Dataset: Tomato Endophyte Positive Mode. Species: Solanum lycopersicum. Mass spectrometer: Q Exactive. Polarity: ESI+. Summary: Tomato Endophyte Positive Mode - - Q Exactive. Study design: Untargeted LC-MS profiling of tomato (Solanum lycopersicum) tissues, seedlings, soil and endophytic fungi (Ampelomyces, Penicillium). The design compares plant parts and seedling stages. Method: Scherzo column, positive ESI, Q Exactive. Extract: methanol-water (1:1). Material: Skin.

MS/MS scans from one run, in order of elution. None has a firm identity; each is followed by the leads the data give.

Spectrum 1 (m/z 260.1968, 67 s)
70.066[8] [C4H8N+]
84.081[100] [C5H10N+]
86.097[77] [C5H12N+]
101.107[5] [C5H13N2+]
127.087[5] [C6H11N2O+]
129.102[74] [C6H13N2O+]
130.086[83] [C6H12NO2+]
147.113[95] [C6H15N2O2+]
172.108[3]
200.912[3]
225.160[3]
242.187[10] [C12H24N3O2+ (loss of H2O)]
243.170[3]
260.197[49] [C12H26N3O3+ precursor]
Interpretation: Ion C12H26N3O3+, likely [M+H]+ of C12H25N3O3; structure open. Class: Carboxylic acids and derivatives.
Chance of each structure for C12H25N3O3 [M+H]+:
  isoleucyl-lysine, CCC(C)C(N)C(=O)NC(CCCCN)C(=O)O (20%)
  leucyllysine, CC(C)CC(N)C(=O)NC(CCCCN)C(=O)O (12%)
  something else (68%)

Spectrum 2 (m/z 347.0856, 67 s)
70.066[15] [C4H8N+]
72.081[23] [C4H10N+]
84.081[62] [C5H10N+]
86.097[19] [C5H12N+]
129.102[49] [C6H13N2O+]
130.086[31] [C6H12NO2+]
144.102[15] [C7H14NO2+]
147.113[31] [C6H15N2O2+]
161.129[8] [C7H17N2O2+]
167.022[17] [C5H8KN2O2+]
172.108[15]
227.043[19] [C7H12KN2O4+]
232.166[8]
234.145[17]
311.064[9] [C11H16KN2O6+ (loss of 2 H2O)]
329.075[32] [C11H18KN2O7+ (loss of H2O)]
330.060[14] [C11H17KNO8+ (loss of NH3)]
347.086[100] [C11H20KN2O8+ precursor]
Interpretation: Tentatively NC(=O)CCC(NCC(=O)C(O)C(O)C(O)CO)C(=O)O or a related isomer (C11H20N2O8, [M+K]+). Class: Carboxylic acids and derivatives. This ion alone may not settle the call.

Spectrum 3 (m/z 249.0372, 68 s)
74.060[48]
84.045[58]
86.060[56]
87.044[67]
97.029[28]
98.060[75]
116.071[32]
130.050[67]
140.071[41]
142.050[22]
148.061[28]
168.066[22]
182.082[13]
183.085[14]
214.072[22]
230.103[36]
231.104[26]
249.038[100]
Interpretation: By mass alone: 142.050 C6H8NO3+, 130.050 C5H8NO3+, 116.071 C5H10NO2+, 98.060 C5H8NO+, 97.029 C5H5O2+, 87.044 C4H7O2+, 86.060 C4H8NO+, 84.045 C4H6NO+, 74.060 C3H8NO+. Possible markers: 84.045 (glutamate or glutamine fragment).

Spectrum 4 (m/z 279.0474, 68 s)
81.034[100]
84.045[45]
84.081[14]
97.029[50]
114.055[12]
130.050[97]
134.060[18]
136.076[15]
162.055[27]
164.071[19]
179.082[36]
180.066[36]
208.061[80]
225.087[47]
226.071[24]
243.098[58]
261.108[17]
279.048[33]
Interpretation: By mass alone: 130.050 C5H8NO3+, 114.055 C5H8NO2+, 97.029 C5H5O2+, 84.045 C4H6NO+, 81.034 C5H5O+. Possible markers: 84.045 (glutamate or glutamine fragment).

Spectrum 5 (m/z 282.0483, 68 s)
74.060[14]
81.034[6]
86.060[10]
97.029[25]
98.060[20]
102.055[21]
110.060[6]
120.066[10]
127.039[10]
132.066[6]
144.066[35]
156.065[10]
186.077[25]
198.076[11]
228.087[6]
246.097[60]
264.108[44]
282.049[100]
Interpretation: By mass alone: 144.066 C6H10NO3+, 132.066 C5H10NO3+, 120.066 C4H10NO3+, 102.055 C4H8NO2+, 98.060 C5H8NO+, 97.029 C5H5O2+, 86.060 C4H8NO+, 81.034 C5H5O+, 74.060 C3H8NO+.

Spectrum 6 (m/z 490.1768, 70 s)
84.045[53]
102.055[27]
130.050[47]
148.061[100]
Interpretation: Reads as magnesium adduct ion (MgC17H30N4O11+).

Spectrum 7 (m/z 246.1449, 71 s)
70.066[3]
72.081[76] [C4H10N+]
84.045[27] [C4H6NO+]
84.081[5] [C5H10N+]
101.071[5] [C4H9N2O+]
117.102[4] [C5H13N2O+]
129.103[2]
130.050[79] [C5H8NO3+]
130.086[2]
147.077[100] [C5H11N2O3+ (loss of C5H9NO)]
229.118[5] [C10H17N2O4+ (loss of NH3)]
246.146[15] [C10H20N3O4+ precursor]
Interpretation: Tentatively H-Val-Gln-OH, CC(C)C(N)C(=O)NC(CCC(N)=O)C(=O)O or a related isomer (C10H19N3O4, [M+H]+). Class: Carboxylic acids and derivatives.
Chance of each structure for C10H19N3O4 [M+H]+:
  H-Val-Gln-OH, CC(C)C(N)C(=O)NC(CCC(N)=O)C(=O)O (65%)
  something else (35%)

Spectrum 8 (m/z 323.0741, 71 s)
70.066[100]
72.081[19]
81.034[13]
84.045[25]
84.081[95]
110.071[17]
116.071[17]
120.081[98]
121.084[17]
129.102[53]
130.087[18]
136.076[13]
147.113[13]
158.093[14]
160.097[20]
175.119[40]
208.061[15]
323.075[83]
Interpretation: By mass alone: 160.097 C7H14NO3+, 147.113 C6H15N2O2+, 136.076 C8H10NO+, 130.087 C6H12NO2+, 129.102 C6H13N2O+, 120.081 C8H10N+, 116.071 C5H10NO2+, 110.071 C5H8N3+, 84.081 C5H10N+, 84.045 C4H6NO+, 81.034 C5H5O+, 72.081 C4H10N+, 70.066 C4H8N+. Possible markers: 120.081 (phenylalanine immonium), 110.071 (histidine immonium), 84.081 (lysine or pipecolate immonium).

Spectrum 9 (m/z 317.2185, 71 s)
70.066[11] [C4H8N+]
72.081[13] [C4H10N+]
84.081[100] [C5H10N+]
86.097[40] [C5H12N+]
101.107[5] [C5H13N2+]
116.071[3]
129.102[85] [C6H13N2O+]
130.050[4]
130.086[27] [C6H12NO2+]
143.118[24] [C7H15N2O+]
144.102[11] [C7H14NO2+]
147.077[4]
147.113[30] [C6H15N2O2+]
161.129[8] [C7H17N2O2+]
171.113[4] [C8H15N2O2+]
186.124[6] [C8H16N3O2+]
204.135[24] [C8H18N3O3+]
317.218[47] [C14H29N4O4+ precursor]
Interpretation: Tentatively glycylisoleucyllysine, CCC(C)C(NC(=O)CN)C(=O)NC(CCCCN)C(=O)O or a related isomer (C14H28N4O4, [M+H]+). Class: Polypeptides.
Chance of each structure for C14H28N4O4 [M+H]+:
  glycylisoleucyllysine, CCC(C)C(NC(=O)CN)C(=O)NC(CCCCN)C(=O)O (9%)
  glycylleucyllysine, CC(C)CC(NC(=O)CN)C(=O)NC(CCCCN)C(=O)O (4%)
  something else (87%)

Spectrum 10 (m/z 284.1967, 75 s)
81.045[19] [C4H5N2+]
95.061[6] [C5H7N2+]
107.061[11] [C6H7N2+]
124.087[14] [C6H10N3+]
125.071[16] [C6H9N2O+]
142.098[11] [C6H12N3O+]
152.057[100]
153.041[4]
248.176[4]
266.186[38] [C14H24N3O2+ (loss of H2O)]
284.197[25] [C14H26N3O3+ precursor]
Interpretation: Ion C14H26N3O3+, likely [M+H]+ of C14H25N3O3; structure open. This scan alone may not settle the call.

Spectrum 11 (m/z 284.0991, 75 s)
81.045[17] [C4H5N2+]
95.060[6] [C5H7N2+]
107.061[11] [C6H7N2+]
124.087[15] [C6H10N3+]
125.071[15] [C6H9N2O+]
142.098[11] [C6H12N3O+]
152.057[100] [C5H6N5O+]
153.041[4]
248.176[3]
266.186[40]
Interpretation: Tentatively Guanosine, Nc1nc2c(ncn2C2OC(CO)C(O)C2O)c(=O)[nH]1 or a related isomer (C10H13N5O5, [M+H]+).
Chance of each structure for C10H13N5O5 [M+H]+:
  Guanosine, Nc1nc2c(ncn2C2OC(CO)C(O)C2O)c(=O)[nH]1 (21%)
  Nc1nc2c(ncn2C2(O)COC(CO)C2O)c(=O)[nH]1 (3%)
  something else (76%)

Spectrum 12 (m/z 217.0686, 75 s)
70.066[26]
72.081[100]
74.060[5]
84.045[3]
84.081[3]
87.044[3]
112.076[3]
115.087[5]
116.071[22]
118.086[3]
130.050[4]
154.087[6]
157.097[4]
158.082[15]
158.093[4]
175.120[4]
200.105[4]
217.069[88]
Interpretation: By mass alone: 70.066 C4H8N+. Possible markers: 70.066 (proline immonium).

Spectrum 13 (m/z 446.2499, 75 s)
70.066[2]
81.045[22] [C4H5N2+]
84.081[2]
85.029[2]
86.097[2]
95.060[7] [C5H7N2+]
107.060[15] [C6H7N2+]
124.087[25] [C6H10N3+]
125.071[22] [C6H9N2O+]
129.102[2]
134.045[4] [C4H8NO4+]
142.098[21] [C6H12N3O+]
248.176[9] [C14H22N3O+]
266.187[73] [C14H24N3O2+]
284.197[100] [C14H26N3O3+]
446.250[17] [C20H36N3O8+ precursor]
Interpretation: Ion C20H36N3O8+, likely [M+H]+ of C20H35N3O8; structure open.

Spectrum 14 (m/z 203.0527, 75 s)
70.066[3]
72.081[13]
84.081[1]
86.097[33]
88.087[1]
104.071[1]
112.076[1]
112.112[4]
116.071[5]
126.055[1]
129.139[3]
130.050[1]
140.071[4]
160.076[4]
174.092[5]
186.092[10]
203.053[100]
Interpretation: Unassigned.

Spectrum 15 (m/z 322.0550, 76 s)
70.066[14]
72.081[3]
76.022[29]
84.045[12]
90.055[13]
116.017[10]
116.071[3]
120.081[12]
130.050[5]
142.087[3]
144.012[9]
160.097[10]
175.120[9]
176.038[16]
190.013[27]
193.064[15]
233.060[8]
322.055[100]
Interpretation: Ion formula probably C10H13KN5O5+. This ion alone may not settle the call.
